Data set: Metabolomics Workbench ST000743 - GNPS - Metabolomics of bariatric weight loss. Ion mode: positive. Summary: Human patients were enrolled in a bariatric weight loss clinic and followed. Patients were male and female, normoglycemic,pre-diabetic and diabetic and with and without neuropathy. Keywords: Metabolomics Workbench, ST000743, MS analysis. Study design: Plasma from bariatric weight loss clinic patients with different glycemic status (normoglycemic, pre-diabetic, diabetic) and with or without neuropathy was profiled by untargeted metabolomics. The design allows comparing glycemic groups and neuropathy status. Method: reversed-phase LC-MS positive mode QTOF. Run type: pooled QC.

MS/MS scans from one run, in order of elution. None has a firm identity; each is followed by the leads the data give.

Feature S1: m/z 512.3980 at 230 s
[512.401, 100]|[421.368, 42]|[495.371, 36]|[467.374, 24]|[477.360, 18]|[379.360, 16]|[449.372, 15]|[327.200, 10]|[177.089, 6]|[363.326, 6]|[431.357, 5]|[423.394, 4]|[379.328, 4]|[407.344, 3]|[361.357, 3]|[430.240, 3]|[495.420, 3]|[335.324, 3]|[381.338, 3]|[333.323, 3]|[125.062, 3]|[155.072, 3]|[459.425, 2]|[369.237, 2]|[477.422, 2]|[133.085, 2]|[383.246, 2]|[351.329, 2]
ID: Precursor loses NH3 to 495.371, H2O + NH3 to 477.360, CH3NO to 467.374. No formula scored well. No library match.

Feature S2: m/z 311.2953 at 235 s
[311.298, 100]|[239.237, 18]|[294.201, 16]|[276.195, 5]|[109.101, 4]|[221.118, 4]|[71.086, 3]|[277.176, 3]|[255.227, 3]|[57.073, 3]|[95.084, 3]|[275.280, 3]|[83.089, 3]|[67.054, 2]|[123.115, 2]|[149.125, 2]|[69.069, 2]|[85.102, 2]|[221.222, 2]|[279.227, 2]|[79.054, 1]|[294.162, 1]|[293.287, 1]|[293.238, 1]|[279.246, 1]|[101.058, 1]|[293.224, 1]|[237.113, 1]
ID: Low-mass fragments fit 109.101 C8H13+, 85.102 C6H13+, 79.054 C6H7+, 71.086 C5H11+, 69.069 C5H9+, 67.054 C5H7+. No formula scored well. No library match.

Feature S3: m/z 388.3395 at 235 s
[371.317, 100] C22H43O4+ (loss of NH3)|[129.054, 51] C6H9O3+|[259.190, 21] C14H27O4+|[241.182, 16]|[147.065, 15] C6H11O4+|[111.044, 14] C6H7O2+|[371.229, 11]|[101.061, 8] C5H9O2+
ID: Tentative composition C22H46NO4+.
Chance of each structure for C22H42O4 [M+NH4]+: Di(2-ethylhexyl) adipate, CCCCC(CC)COC(=O)CCCCC(=O)OCC(CC)CCCC (0.20); Dioctyl adipate, CCCCCCCCOC(=O)CCCCC(=O)OCCCCCCCC (0.08); other (0.72)

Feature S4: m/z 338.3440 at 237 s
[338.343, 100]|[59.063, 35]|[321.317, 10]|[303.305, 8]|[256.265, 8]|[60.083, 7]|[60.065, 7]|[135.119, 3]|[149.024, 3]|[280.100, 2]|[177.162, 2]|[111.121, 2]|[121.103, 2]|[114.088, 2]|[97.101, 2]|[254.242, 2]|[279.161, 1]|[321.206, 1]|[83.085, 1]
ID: Precursor loses NH3 to 321.317, H2O + NH3 to 303.305. No formula scored well. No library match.

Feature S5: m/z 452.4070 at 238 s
[417.374, 100] C28H49O2+ (loss of H2O + NH3)|[435.385, 73] C28H51O3+ (loss of NH3)|[452.406, 27] precursor
ID: C28H54NO3+; most likely C28H50O3 as [M+NH4]+. No structure assigned.
Chance of each structure for C28H50O3 [M+NH4]+: 15-(5-nonylfuran-2-yl)pentadecanoic acid, CCCCCCCCCc1ccc(CCCCCCCCCCCCCCC(=O)O)o1 (0.40); other (0.60)

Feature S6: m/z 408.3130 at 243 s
[149.023, 100] C8H5O3+|[391.285, 63] C24H39O4+ (loss of NH3)|[167.033, 16] C8H7O4+|[279.160, 12] C16H23O4+
ID: C24H42NO4+; most likely C24H38O4 as [M+NH4]+. No structure assigned. Likely class: Benzene and substituted derivatives.
Chance of each structure for C24H38O4 [M+NH4]+: Bis(2-ethylhexyl) terephthalate, CCCCC(CC)COC(=O)c1ccc(C(=O)OCC(CC)CCCC)cc1 (0.30); bis(2-ethylhexyl) benzene-1,3-dicarboxylate, CCCCC(CC)COC(=O)c1cccc(C(=O)OCC(CC)CCCC)c1 (0.09); dioctyl benzene-1,4-dicarboxylate, CCCCCCCCOC(=O)c1ccc(C(=O)OCCCCCCCC)cc1 (0.06); bis(6-methylheptyl) benzene-1,3-dicarboxylate, CC(C)CCCCCOC(=O)c1cccc(C(=O)OCCCCCC(C)C)c1 (0.04); dioctyl benzene-1,3-dicarboxylate, CCCCCCCCOC(=O)c1cccc(C(=O)OCCCCCCCC)c1 (0.04); other (0.47)

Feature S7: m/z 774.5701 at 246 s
[756.557, 100] C42H79NO8P+ (loss of H2O)|[774.569, 48] precursor|[184.073, 15] C5H15NO4P+
ID: Probably PC 34:2;O, C42H80NO9P, as [M+H]+.

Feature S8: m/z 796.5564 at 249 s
[796.549, 100] precursor|[778.537, 75] C44H77NO8P+ (loss of H2O)|[184.073, 16] C5H15NO4P+
ID: Tentative composition C44H79NO9P+.

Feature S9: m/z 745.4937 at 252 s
[745.491, 100] precursor|[219.174, 87] C15H23O+|[728.462, 17] C44H62N3O6+ (loss of NH3)|[163.111, 4] C11H15O+
ID: [M+NH4]+ of C44H61N3O6; best candidate, uncertain: CC(C)(C)c1cc(Cn2c(=O)n(Cc3cc(C(C)(C)C)c(O)c(C(C)(C)C)c3)c(=O)n(Cc3cc(C(C)(C)C)c(O)c(C(C)(C)C)c3)c2=O)ccc1O. Likely class: Benzene and substituted derivatives.
Chance of each structure for C44H61N3O6 [M+NH4]+: CC(C)(C)c1cc(Cn2c(=O)n(Cc3cc(C(C)(C)C)c(O)c(C(C)(C)C)c3)c(=O)n(Cc3cc(C(C)(C)C)c(O)c(C(C)(C)C)c3)c2=O)ccc1O (0.67); other (0.33)

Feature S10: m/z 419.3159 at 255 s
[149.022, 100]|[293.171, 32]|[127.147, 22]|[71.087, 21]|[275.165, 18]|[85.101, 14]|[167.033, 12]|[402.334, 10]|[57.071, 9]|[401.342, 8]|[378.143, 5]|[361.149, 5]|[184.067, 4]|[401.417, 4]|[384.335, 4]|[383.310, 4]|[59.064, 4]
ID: Low-mass fragments fit 127.147 C9H19+, 85.101 C6H13+. No formula scored well. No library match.

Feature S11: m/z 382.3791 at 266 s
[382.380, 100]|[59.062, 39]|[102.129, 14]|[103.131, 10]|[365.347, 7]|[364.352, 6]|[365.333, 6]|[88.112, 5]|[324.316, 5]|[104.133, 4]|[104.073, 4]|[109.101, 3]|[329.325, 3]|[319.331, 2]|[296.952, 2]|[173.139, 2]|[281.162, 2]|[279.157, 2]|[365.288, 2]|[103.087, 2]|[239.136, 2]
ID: Low-mass fragments fit 109.101 C8H13+, 102.129 C6H16N+, 88.112 C5H14N+. No formula scored well. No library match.

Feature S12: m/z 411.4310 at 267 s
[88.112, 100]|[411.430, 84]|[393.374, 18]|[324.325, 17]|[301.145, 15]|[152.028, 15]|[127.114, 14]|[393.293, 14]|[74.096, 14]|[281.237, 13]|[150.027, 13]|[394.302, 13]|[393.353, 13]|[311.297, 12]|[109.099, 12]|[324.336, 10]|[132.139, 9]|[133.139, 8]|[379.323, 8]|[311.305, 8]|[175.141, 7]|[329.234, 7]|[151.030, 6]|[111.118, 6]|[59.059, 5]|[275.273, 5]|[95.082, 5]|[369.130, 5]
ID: Tentative composition C26H55N2O+.

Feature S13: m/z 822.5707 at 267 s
[822.565, 100] precursor|[804.555, 90] C46H79NO8P+ (loss of H2O)|[184.072, 18] C5H15NO4P+
ID: Probably PC 38:6;O, C46H80NO9P, as [M+H]+.

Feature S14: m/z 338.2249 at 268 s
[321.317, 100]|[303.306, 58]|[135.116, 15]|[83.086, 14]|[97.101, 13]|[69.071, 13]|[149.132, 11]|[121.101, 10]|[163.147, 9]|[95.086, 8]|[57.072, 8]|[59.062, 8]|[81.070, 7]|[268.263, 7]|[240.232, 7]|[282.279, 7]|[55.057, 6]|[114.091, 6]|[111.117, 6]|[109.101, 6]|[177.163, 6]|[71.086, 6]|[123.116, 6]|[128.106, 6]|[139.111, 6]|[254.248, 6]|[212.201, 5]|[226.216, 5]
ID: Low-mass fragments fit 149.132 C11H17+, 135.116 C10H15+, 123.116 C9H15+, 121.101 C9H13+, 111.117 C8H15+, 109.101 C8H13+, 97.101 C7H13+, 95.086 C7H11+, 83.086 C6H11+, 81.070 C6H9+, 71.086 C5H11+, 69.071 C5H9+. No formula scored well. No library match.

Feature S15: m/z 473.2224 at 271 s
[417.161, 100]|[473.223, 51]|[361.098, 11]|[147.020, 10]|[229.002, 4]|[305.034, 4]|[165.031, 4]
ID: Formula candidates: C23H39O6P2+ (score 0.26, explains 100%). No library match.

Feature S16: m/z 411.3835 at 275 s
[411.384, 100] precursor|[109.101, 67] C8H13+|[127.111, 15] C8H15O+|[393.380, 11]|[67.055, 5] C5H7+|[151.030, 5]|[393.354, 5]|[351.248, 3]
ID: Tentative composition C26H51O3+. A better scan would help confirm this.
Chance of each structure for C26H50O3 [M+H]+: 4-(oxolan-2-yl)butan-2-yl octadecanoate, CCCCCCCCCCCCCCCCCC(=O)OC(C)CCC1CCCO1 (0.10); 6-(oxiran-2-yl)hexyl octadecanoate, CCCCCCCCCCCCCCCCCC(=O)OCCCCCCC1CO1 (0.05); octyl (Z,12R)-12-hydroxyoctadec-9-enoate, CCCCCCCCOC(=O)CCCCCCCC=CCC(O)CCCCCC (0.03); 3-hydroxy-oxacycloheptacosan-2-one, O=C1OCCCCCCCCCCCCCCCCCCCCCCCCC1O (0.03); other (0.79)

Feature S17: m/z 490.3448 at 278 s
[473.319, 100] C29H46O3P+ (loss of NH3)|[361.194, 43] C21H30O3P+|[417.257, 31] C25H38O3P+ (loss of C4H11N)|[305.128, 8] C17H22O3P+|[100.115, 5]
ID: Tentative composition C29H49NO3P+.
Chance of each structure for C29H45O3P [M+NH4]+: bis(2,4-ditert-butylphenyl) methyl phosphite, COP(Oc1ccc(C(C)(C)C)cc1C(C)(C)C)Oc1ccc(C(C)(C)C)cc1C(C)(C)C (0.30); CC(C)(C)c1ccc(OP(C)(=O)Oc2ccc(C(C)(C)C)cc2C(C)(C)C)c(C(C)(C)C)c1 (0.11); other (0.59)

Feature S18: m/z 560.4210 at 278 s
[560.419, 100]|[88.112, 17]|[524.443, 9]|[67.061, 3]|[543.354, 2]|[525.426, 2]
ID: Precursor loses HCl to 524.443. Low-mass fragments fit 88.112 C5H14N+. No formula scored well. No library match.

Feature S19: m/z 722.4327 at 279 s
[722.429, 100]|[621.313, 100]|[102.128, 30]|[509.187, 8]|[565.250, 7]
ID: Low-mass fragments fit 102.128 C6H16N+. Formula candidates: C35H64NO14+ (score 0.18, explains 96%). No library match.
